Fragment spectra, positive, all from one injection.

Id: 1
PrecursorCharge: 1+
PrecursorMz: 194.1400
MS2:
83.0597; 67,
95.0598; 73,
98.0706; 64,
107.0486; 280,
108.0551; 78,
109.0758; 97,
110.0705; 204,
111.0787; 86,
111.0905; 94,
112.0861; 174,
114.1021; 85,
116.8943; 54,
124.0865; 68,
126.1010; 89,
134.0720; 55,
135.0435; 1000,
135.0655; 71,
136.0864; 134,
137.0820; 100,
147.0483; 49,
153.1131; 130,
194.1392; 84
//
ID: Ion formula probably C9H16N5+. Much of the strong signal is not assigned to this ion. RT = 17.0 min

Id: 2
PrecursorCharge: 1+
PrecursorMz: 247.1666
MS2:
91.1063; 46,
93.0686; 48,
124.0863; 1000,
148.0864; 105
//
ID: Ion formula probably C12H19N6+. RT = 17.3 min.
Fragment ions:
  93.0686 C7H9+
  124.0863 C6H10N3+
  148.0864 C8H10N3+ loss of C4H9N3

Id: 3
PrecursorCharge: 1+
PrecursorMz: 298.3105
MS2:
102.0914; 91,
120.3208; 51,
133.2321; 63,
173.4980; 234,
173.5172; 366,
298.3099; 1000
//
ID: Composition C19H40NO+; not identified further. This scan alone may not settle the call. RT = 17.3 min

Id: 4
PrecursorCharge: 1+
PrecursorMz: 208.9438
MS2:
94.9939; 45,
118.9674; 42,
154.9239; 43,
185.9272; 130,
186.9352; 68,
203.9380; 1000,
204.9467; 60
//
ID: Likely inorganic or metal-containing ion. RT = 18.0 min

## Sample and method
Organism: Sorghum bicolor
Mass spectrometer: Orbitrap Fusion
Strain: accession PI29
Method: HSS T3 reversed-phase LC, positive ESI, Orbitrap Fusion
Material: root
Dataset: Sorghum Root Metabolomics
